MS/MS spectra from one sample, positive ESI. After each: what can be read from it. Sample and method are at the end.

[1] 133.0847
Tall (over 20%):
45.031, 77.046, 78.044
Tentative composition C6H13O3+. This ion alone may not settle the call. Some main peaks are unassigned, so the spectrum may be mixed. Eluted at 1.0 min.

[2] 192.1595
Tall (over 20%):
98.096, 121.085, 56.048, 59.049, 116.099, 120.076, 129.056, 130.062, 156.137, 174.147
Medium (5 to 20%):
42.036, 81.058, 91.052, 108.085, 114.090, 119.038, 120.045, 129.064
[M+H]+ of C9H21NO3; best candidate, uncertain: Triisopropanolamine, CC(O)CN(CC(C)O)CC(C)O. Eluted at 1.0 min.

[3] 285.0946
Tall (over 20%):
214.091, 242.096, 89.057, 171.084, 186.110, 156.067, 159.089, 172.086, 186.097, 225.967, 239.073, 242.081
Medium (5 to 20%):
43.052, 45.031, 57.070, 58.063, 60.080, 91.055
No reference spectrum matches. Formula: undetermined. Low-mass fragments fit 91.055 C7H7+, 60.080 C3H10N+, 57.070 C4H9+. The spectrum may be mixed. Eluted at 1.0 min.

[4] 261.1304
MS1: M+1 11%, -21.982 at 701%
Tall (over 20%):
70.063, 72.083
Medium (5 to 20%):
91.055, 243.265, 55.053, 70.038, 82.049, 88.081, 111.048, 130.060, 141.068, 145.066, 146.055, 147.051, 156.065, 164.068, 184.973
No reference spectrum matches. Formula: undetermined. Low-mass fragments fit 91.055 C7H7+, 55.053 C4H7+. Eluted at 1.0 min.

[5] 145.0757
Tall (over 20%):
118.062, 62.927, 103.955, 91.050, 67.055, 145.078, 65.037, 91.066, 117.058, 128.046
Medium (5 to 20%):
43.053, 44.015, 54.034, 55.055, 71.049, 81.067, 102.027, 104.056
Tentative composition C9H9N2+. The call may need more than this one scan. Some main peaks are unassigned, so the spectrum may be mixed. Eluted at 1.1 min.

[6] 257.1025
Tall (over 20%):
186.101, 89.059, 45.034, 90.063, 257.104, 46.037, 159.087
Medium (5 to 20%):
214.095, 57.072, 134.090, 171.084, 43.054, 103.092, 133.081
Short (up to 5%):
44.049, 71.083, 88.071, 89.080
[M+H]+ of C13H12N4O2, probably Lumiflavin, Cc1cc2nc3c(O)nc(=O)nc-3n(C)c2cc1C. The spectrum may be mixed. Eluted at 1.1 min.

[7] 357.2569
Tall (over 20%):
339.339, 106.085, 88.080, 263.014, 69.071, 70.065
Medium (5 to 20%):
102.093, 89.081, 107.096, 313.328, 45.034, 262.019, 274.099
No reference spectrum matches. Formula: undetermined. Low-mass fragments fit 106.085 C4H12NO2+, 102.093 C5H12NO+, 70.065 C4H8N+, 69.071 C5H9+, 45.034 C2H5O+. The spectrum may be mixed. Eluted at 1.1 min.

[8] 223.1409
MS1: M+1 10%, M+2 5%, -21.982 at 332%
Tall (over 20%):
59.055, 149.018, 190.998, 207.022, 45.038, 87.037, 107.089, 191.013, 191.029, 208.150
The ion is C10H20N2NaO2+. This ion alone may not settle the call. Some main peaks are unassigned, so the spectrum may be mixed. Eluted at 1.1 min.

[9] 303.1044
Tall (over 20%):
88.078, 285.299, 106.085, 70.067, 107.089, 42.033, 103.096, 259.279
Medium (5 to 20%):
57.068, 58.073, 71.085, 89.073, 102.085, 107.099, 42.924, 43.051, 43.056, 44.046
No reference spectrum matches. Formula: undetermined. Low-mass fragments fit 106.085 C4H12NO2+, 71.085 C5H11+, 42.033 C2H4N+. The spectrum may be mixed. Eluted at 1.1 min.

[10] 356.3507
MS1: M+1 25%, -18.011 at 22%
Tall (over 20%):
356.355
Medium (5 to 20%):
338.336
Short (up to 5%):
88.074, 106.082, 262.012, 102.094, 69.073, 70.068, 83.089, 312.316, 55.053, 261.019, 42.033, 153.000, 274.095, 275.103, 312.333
Tentative composition C22H46NO2+. Eluted at 1.1 min.

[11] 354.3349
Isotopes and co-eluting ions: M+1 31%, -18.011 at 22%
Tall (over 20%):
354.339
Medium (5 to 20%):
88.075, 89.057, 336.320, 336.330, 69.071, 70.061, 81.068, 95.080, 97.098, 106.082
Tentative composition C22H44NO2+. The call may need more than this one scan. Eluted at 1.1 min.

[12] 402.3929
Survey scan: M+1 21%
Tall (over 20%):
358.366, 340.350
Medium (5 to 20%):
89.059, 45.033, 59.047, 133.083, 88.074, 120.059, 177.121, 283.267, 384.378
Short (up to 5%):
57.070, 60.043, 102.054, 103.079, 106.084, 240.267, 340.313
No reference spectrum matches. Formula: undetermined. Low-mass fragments fit 89.059 C4H9O2+, 45.033 C2H5O+. Eluted at 1.1 min.

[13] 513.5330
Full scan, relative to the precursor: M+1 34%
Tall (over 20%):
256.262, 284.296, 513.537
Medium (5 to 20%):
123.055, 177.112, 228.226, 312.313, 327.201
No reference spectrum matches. Formula candidates: C32H69N2O2+ (score 0.25, explains 76%). Eluted at 1.1 min.

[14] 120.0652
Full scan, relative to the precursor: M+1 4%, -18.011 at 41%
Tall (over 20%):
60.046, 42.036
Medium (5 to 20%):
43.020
The ion is C4H10NO3+. This ion alone may not settle the call. Some main peaks are unassigned, so the spectrum may be mixed. Eluted at 1.1 min.

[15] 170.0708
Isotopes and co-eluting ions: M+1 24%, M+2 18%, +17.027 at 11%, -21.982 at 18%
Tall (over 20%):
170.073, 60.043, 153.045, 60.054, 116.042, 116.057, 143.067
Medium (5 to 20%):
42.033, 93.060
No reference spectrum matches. Formula: undetermined. Neutral losses: NH3 to 153.045. Low-mass fragments fit 42.033 C2H4N+. Eluted at 1.1 min.

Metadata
Species: Homo sapiens
MS platform: ABI Sciex 6600 TripleTOF
Study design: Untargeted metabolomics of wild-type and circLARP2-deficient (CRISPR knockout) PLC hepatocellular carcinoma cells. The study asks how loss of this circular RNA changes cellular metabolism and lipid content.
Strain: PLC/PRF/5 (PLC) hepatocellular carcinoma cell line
Genotype: wild type
Material: Cultured cells
Sample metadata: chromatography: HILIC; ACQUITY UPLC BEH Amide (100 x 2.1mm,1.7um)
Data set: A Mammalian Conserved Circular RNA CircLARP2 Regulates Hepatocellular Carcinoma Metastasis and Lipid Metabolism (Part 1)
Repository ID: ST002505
